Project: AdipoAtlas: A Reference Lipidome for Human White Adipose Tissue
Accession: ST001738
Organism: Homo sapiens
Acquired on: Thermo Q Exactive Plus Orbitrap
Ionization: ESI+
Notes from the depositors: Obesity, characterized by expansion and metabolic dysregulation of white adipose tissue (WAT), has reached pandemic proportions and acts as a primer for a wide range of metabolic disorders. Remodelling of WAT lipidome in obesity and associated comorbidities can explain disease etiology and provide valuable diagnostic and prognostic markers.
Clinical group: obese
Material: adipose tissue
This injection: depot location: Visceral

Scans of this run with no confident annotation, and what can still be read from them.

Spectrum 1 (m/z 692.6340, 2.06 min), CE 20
over 25%: m/z 59.050 [C3H7O+],73.029 [C3H5O2+],73.087,76.948,89.061,117.092 [C6H13O2+],124.122,133.087,171.138 [C10H19O2+],203.919,243.155,473.384
Assignment: Ion C47H82NO2+, likely [M+NH4]+ of C47H78O2; structure open. A better scan would help confirm this. Estimated probability 0.72.
Chance of each structure for C47H78O2 [M+NH4]+: CCCCCC=CCC=CCC=CCCCCC(=O)OC1CCC2(C)C(=CCC3C2CCC2(C)C(C(C)CCC(CC)C(C)C)CCC32)C1, p=0.06 | something else, p=0.94

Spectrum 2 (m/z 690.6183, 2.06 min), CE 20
over 25%: m/z 59.050 [C3H7O+],89.060,133.086,171.138 [C10H19O2+],259.170 [C17H23O2+],543.294
5 to 25%: m/z 57.034 [C3H5O+],124.146,221.771
Assignment: Ion C47H80NO2+, likely [M+NH4]+ of C47H76O2; structure open. Estimated probability 0.73.
Chance of each structure for C47H76O2 [M+NH4]+: CCC=CCC=CCC=CCC=CCCCCCC(=O)OC1CCC2(C)C(=CCC3C2CCC2(C)C(C(C)CCC(C)C(C)C)CCC32)C1, p=0.36 | SE 29:1/18:4, CCC=CCC=CCC=CCC=CCCCCC(=O)OC1CCC2(C)C(=CCC3C2CCC2(C)C(C(C)CCC(CC)C(C)C)CCC32)C1, p=0.13 | something else, p=0.51

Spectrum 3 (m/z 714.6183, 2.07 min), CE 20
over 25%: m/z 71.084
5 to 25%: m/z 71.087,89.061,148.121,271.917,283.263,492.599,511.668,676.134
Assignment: Ion formula probably C47H81NNaO2+. This ion alone may not settle the call. Much of the strong signal is not assigned to this ion.

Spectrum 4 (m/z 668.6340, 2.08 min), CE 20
over 25%: m/z 59.050 [C3H7O+],158.208,199.133,215.128,227.199 [C14H27O2+],233.176,282.184
Assignment: Ion formula probably C45H82NO2+. Estimated probability 0.52.

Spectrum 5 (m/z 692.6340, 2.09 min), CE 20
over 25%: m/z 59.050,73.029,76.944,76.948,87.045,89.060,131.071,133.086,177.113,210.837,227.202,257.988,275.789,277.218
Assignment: Ion formula probably C47H82NO2+. A better scan would help confirm this.

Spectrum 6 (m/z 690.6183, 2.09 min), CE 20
over 25%: m/z 59.050 [C3H7O+],89.060,117.092 [C6H13O2+],164.070 [C9H10NO2+],171.138 [C10H19O2+],203.893,234.786,259.169 [C17H23O2+],344.174,543.298,599.357
Assignment: Ion formula probably C47H80NO2+. Estimated probability 0.74.

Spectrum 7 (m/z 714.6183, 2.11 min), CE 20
over 25%: m/z 57.034 [C3H5O+],59.050 [C3H7O+],117.091 [C6H13O2+],283.263 [C18H35O2+],413.920
5 to 25%: m/z 115.076 [C6H11O2+],186.910,516.200
Assignment: Ion formula probably C47H81NNaO2+. This ion alone may not settle the call. Estimated probability 0.72.

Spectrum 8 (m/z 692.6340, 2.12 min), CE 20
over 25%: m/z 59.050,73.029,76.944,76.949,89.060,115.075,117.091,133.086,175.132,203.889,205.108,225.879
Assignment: Ion formula probably C47H82NO2+.

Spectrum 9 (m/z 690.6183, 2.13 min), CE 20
over 25%: m/z 59.050 [C3H7O+],78.887,117.091 [C6H13O2+],133.085,171.138 [C10H19O2+],233.175,495.812
Assignment: Ion formula probably C47H80NO2+. A better scan would help confirm this. Estimated probability 0.73.
Chance of each structure for C47H76O2 [M+NH4]+: CCC=CCC=CCC=CCC=CCCCCCC(=O)OC1CCC2(C)C(=CCC3C2CCC2(C)C(C(C)CCC(C)C(C)C)CCC32)C1, p=0.23 | SE 29:1/18:4, CCC=CCC=CCC=CCC=CCCCCC(=O)OC1CCC2(C)C(=CCC3C2CCC2(C)C(C(C)CCC(CC)C(C)C)CCC32)C1, p=0.08 | something else, p=0.69

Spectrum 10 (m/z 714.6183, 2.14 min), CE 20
over 25%: m/z 59.050 [C3H7O+],89.060,117.092 [C6H13O2+],133.086,150.901,283.265 [C18H35O2+],398.235
5 to 25%: m/z 183.147,571.740,623.624,657.110
Assignment: Ion formula probably C47H81NNaO2+. This ion alone may not settle the call. Estimated probability 0.70.

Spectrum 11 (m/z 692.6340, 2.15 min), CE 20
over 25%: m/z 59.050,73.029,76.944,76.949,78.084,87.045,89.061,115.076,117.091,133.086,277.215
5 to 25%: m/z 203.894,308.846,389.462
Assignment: Ion formula probably C47H82NO2+.

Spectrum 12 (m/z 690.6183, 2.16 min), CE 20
over 25%: m/z 59.050 [C3H7O+],73.029 [C3H5O2+],87.045 [C4H7O2+],89.060,117.091 [C6H13O2+],133.086,240.729,248.059,304.871,378.265
Assignment: Ion formula probably C47H80NO2+. A better scan would help confirm this. Estimated probability 0.73.
Chance of each structure for C47H76O2 [M+NH4]+: CCC=CCC=CCC=CCC=CCCCCCC(=O)OC1CCC2(C)C(=CCC3C2CCC2(C)C(C(C)CCC(C)C(C)C)CCC32)C1, p=0.23 | SE 29:1/18:4, CCC=CCC=CCC=CCC=CCCCCC(=O)OC1CCC2(C)C(=CCC3C2CCC2(C)C(C(C)CCC(CC)C(C)C)CCC32)C1, p=0.08 | something else, p=0.69

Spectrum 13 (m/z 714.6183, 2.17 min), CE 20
over 25%: m/z 133.086,283.264 [C18H35O2+]
5 to 25%: m/z 51.966,59.050 [C3H7O+],117.092 [C6H13O2+],153.163 [C11H21+],177.113,362.986,406.033,597.816
Assignment: Ion formula probably C47H81NNaO2+. This ion alone may not settle the call. Estimated probability 0.69.

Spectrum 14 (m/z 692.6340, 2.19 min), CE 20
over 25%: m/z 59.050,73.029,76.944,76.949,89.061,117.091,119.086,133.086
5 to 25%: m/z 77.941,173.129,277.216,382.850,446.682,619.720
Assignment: Ion formula probably C47H82NO2+.

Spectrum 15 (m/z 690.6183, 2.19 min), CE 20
over 25%: m/z 59.050 [C3H7O+],89.060,89.876,117.091 [C6H13O2+],124.992,171.138 [C10H19O2+],175.134,235.832,342.797,378.267,398.329
Assignment: Ion formula probably C47H80NO2+. A better scan would help confirm this. Estimated probability 0.73.

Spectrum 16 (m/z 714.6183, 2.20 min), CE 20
over 25%: m/z 59.050 [C3H7O+],117.092 [C6H13O2+],283.263 [C18H35O2+]
5 to 25%: m/z 177.112,233.177,627.462
Assignment: Ion formula probably C47H81NNaO2+. This ion alone may not settle the call. Estimated probability 0.66.

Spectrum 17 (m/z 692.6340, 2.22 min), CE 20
over 25%: m/z 59.050 [C3H7O+],71.080,71.084 [C5H11+],73.029 [C3H5O2+],76.944,76.949,119.086 [C9H11+]
5 to 25%: m/z 71.088,89.060,117.092 [C6H13O2+],133.086,173.130,177.112,379.261 [C26H35O2+]
Assignment: Ion formula probably C47H82NO2+. A better scan would help confirm this. Estimated probability 0.72.

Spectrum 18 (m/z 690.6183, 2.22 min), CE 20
over 25%: m/z 59.050 [C3H7O+],89.060,117.091 [C6H13O2+],168.106,229.782,287.161,378.265
Assignment: Ion formula probably C47H80NO2+. A better scan would help confirm this. Estimated probability 0.73.
Chance of each structure for C47H76O2 [M+NH4]+: CCC=CCC=CCC=CCC=CCCCCCC(=O)OC1CCC2(C)C(=CCC3C2CCC2(C)C(C(C)CCC(C)C(C)C)CCC32)C1, p=0.23 | SE 29:1/18:4, CCC=CCC=CCC=CCC=CCCCCC(=O)OC1CCC2(C)C(=CCC3C2CCC2(C)C(C(C)CCC(CC)C(C)C)CCC32)C1, p=0.08 | something else, p=0.69

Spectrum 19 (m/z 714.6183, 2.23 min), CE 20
over 25%: m/z 59.050 [C3H7O+],117.092 [C6H13O2+],133.086,283.264 [C18H35O2+]
5 to 25%: m/z 50.913,101.060 [C5H9O2+],365.715,413.304
Assignment: Ion formula probably C47H81NNaO2+. This ion alone may not settle the call. Estimated probability 0.66.

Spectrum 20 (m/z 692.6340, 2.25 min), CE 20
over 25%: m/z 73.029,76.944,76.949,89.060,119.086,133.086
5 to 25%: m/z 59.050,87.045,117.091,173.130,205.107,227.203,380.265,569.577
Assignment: Ion formula probably C47H82NO2+.

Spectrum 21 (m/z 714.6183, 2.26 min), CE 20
over 25%: m/z 59.050 [C3H7O+],133.086,283.264 [C18H35O2+]
5 to 25%: m/z 89.061,97.011,117.091 [C6H13O2+],129.873,203.864,351.711,358.047,358.895,466.713,472.811
Assignment: Ion formula probably C47H81NNaO2+. This ion alone may not settle the call. Estimated probability 0.56.

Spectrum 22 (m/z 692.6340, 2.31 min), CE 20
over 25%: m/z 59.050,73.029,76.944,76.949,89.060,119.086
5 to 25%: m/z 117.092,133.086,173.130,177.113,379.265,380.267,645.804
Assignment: Ion formula probably C47H82NO2+.

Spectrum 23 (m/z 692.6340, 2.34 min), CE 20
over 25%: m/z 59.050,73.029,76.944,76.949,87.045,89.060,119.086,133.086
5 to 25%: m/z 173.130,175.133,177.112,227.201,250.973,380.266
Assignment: Ion formula probably C47H82NO2+.

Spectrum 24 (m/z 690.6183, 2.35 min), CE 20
over 25%: m/z 54.018,59.050 [C3H7O+],87.045 [C4H7O2+],89.061,117.092 [C6H13O2+],133.087,171.138 [C10H19O2+],175.134,177.112,378.266
Assignment: Ion formula probably C47H80NO2+. Estimated probability 0.60.

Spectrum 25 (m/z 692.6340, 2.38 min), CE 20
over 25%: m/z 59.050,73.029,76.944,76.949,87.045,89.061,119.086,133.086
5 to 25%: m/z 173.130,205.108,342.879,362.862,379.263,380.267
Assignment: Ion formula probably C47H82NO2+.

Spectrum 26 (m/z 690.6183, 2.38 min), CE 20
over 25%: m/z 59.050 [C3H7O+],73.029 [C3H5O2+],87.045 [C4H7O2+],89.060,115.076 [C6H11O2+],117.091 [C6H13O2+],133.086,146.136,171.136 [C10H19O2+],175.133,177.112,378.268,449.182,675.202
Assignment: Ion formula probably C47H80NO2+. Estimated probability 0.60.
Chance of each structure for C47H76O2 [M+NH4]+: CCC=CCC=CCC=CCC=CCCCCCC(=O)OC1CCC2(C)C(=CCC3C2CCC2(C)C(C(C)CCC(C)C(C)C)CCC32)C1, p=0.18 | SE 29:1/18:4, CCC=CCC=CCC=CCC=CCCCCC(=O)OC1CCC2(C)C(=CCC3C2CCC2(C)C(C(C)CCC(CC)C(C)C)CCC32)C1, p=0.08 | something else, p=0.74

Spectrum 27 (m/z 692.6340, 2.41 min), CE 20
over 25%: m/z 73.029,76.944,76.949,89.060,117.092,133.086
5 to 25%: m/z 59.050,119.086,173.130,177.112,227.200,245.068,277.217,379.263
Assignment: Ion formula probably C47H82NO2+.

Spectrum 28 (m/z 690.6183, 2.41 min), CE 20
over 25%: m/z 59.050 [C3H7O+],89.060,115.076 [C6H11O2+],117.091 [C6H13O2+],133.086,171.138 [C10H19O2+],378.266,449.185,479.244
Assignment: Ion formula probably C47H80NO2+. Estimated probability 0.60.
Chance of each structure for C47H76O2 [M+NH4]+: CCC=CCC=CCC=CCC=CCCCCCC(=O)OC1CCC2(C)C(=CCC3C2CCC2(C)C(C(C)CCC(C)C(C)C)CCC32)C1, p=0.18 | SE 29:1/18:4, CCC=CCC=CCC=CCC=CCCCCC(=O)OC1CCC2(C)C(=CCC3C2CCC2(C)C(C(C)CCC(CC)C(C)C)CCC32)C1, p=0.08 | something else, p=0.74

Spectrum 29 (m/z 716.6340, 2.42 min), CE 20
over 25%: m/z 59.050 [C3H7O+],89.060,133.086,177.112,503.306
5 to 25%: m/z 87.045 [C4H7O2+],101.060 [C5H9O2+],117.092 [C6H13O2+],175.133,221.138,309.134,365.197,457.186,475.192
Assignment: Ion formula probably C42H86NO7+. The call may need more than this one scan. Estimated probability 0.56.
